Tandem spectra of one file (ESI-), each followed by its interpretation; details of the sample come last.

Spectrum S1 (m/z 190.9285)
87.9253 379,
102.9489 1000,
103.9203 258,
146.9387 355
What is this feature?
Likely inorganic or metal-containing ion. (p = 0.80).

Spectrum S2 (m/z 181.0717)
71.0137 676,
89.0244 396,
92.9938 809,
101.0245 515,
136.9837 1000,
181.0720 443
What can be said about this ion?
Main product ions: 101.0245 C4H5O3-, 71.0137 C3H3O2-. Ion formula C6H13O6-; adduct and structure open. May be an in-source fragment.

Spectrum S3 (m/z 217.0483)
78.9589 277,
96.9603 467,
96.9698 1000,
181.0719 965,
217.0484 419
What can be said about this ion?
Fragment formulas: 181.0719 C6H13O6-, 96.9698 CH2ClO3-, 78.9589 CClO2-. Likely Mannitol, OCC(O)C(O)C(O)C(O)CO or a close isomer (C6H14O6, [M+Cl]-). (p = 0.80).
Structure candidates for C6H14O6 [M+Cl]-, most likely first: Mannitol, OCC(O)C(O)C(O)C(O)CO (0.80); none of these (0.20)

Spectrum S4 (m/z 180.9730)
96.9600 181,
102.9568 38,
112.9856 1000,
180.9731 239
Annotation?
Likely inorganic or metal-containing ion. (p = 0.65).

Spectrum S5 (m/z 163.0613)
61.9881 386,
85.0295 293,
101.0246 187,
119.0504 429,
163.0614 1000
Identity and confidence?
Assigned ions: 101.0246 C4H5O3-, 85.0295 C4H5O2-. Ion formula C6H11O5-; adduct and structure open.

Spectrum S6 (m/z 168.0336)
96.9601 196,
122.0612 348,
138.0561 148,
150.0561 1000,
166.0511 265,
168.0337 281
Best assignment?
Ion formula C4H10NO4S-; adduct and structure open. This scan alone may not settle the call. Some main peaks are unassigned, so the spectrum may be mixed.

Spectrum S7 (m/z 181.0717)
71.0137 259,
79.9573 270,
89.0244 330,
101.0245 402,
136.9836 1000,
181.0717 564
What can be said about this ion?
Fragment formulas: 101.0245 C4H5O3-, 89.0244 C3H5O3-, 71.0137 C3H3O2-. Ion formula C6H13O6-; adduct and structure open. May be an in-source fragment.

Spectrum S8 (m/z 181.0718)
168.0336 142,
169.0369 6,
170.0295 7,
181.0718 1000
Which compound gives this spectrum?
Ion formula C6H13O6-; adduct and structure open. This scan alone may not settle the call.

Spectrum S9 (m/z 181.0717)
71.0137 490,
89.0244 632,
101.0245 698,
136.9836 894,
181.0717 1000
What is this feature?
Fragment formulas: 101.0245 C4H5O3-, 89.0244 C3H5O3-, 71.0137 C3H3O2-. Ion formula C6H13O6-; adduct and structure open. Class: Organooxygen compounds. May be an in-source fragment. (p = 1.00).

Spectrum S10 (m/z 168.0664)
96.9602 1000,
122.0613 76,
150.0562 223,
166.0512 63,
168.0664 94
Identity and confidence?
Ion formula C8H10NO3-; adduct and structure open.

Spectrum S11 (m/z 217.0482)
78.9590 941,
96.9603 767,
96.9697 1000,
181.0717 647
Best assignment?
Peaks explained: 181.0717 C6H13O6-, 96.9697 CH2ClO3-, 78.9590 CClO2-. Likely Mannitol, OCC(O)C(O)C(O)C(O)CO or a close isomer (C6H14O6, [M+Cl]-). (p = 0.80).
Structure candidates for C6H14O6 [M+Cl]-, most likely first: Mannitol, OCC(O)C(O)C(O)C(O)CO (0.80); none of these (0.20)

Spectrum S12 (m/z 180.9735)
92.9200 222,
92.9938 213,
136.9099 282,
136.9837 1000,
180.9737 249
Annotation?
Likely inorganic or metal-containing ion. (p = 0.80).

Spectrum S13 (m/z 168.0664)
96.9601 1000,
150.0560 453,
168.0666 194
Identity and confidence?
Ion formula C8H10NO3-; adduct and structure open.

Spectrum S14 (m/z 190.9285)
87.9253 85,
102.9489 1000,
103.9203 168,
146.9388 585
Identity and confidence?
Likely inorganic or metal-containing ion. (p = 0.80).

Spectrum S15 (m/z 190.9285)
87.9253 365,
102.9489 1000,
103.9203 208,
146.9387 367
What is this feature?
Likely inorganic or metal-containing ion. (p = 0.80).

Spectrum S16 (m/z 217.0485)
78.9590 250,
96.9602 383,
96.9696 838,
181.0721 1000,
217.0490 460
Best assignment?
Likely Mannitol, OCC(O)C(O)C(O)C(O)CO or a close isomer (C6H14O6, [M+Cl]-). (p = 0.80).
Structure candidates for C6H14O6 [M+Cl]-, most likely first: Mannitol, OCC(O)C(O)C(O)C(O)CO (0.80); none of these (0.20)

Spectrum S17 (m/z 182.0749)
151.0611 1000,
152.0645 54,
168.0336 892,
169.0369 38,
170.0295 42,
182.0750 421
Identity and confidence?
Likely Mannitol, OCC(O)C(O)C(O)C(O)CO or a close isomer (C6H14O6, [M-H]-). The selected precursor is its M+1 isotope peak. (p = 0.81).

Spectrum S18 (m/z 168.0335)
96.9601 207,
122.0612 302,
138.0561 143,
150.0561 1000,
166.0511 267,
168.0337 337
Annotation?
Ion formula C4H10NO4S-; adduct and structure open. This scan alone may not settle the call. Some main peaks are unassigned, so the spectrum may be mixed.

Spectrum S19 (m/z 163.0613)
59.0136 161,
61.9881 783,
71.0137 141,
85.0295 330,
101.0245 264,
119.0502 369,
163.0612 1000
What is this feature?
Fragment formulas: 101.0245 C4H5O3-, 85.0295 C4H5O2-, 71.0137 C3H3O2-, 59.0136 C2H3O2-. Ion formula C6H11O5-; adduct and structure open.

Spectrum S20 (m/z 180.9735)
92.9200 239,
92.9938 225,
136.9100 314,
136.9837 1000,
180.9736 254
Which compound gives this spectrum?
Likely inorganic or metal-containing ion. (p = 0.80).

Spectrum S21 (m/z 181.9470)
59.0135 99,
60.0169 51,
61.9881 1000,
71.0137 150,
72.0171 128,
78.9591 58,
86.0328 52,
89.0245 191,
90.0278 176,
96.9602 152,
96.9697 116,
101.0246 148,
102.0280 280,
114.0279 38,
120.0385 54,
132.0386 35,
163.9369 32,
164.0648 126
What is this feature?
Likely salt cluster ion: H2NO7PNa-. (p = 0.94).

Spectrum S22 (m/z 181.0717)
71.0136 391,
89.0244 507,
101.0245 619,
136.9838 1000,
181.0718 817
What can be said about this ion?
Main product ions: 101.0245 C4H5O3-, 89.0244 C3H5O3-. Ion formula C6H13O6-; adduct and structure open. Class: Organooxygen compounds. May be an in-source fragment. (p = 1.00).

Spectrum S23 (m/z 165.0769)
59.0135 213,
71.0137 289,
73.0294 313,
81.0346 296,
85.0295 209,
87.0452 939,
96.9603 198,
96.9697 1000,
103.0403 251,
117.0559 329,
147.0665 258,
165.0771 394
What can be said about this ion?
Fragments: 117.0559 C5H9O3-, 87.0452 C4H7O2-. Likely formula C6H14O5 ([M-H]-, ion C6H13O5-). (p = 0.98).
Structure candidates for C6H14O5 [M-H]-, most likely first: 2,3-bis(hydroxymethyl)butane-1,2,4-triol, OCC(CO)C(O)(CO)CO (0.07); 2-(hydroxymethyl)pentane-1,2,4,5-tetrol, OCC(O)CC(O)(CO)CO (0.03); none of these (0.90)

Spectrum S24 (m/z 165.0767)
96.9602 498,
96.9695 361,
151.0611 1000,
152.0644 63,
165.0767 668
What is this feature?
Tentative composition C6H13O5-. (p = 0.78).

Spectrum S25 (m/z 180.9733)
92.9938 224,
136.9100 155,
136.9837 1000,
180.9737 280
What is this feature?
Likely inorganic or metal-containing ion. (p = 0.80).
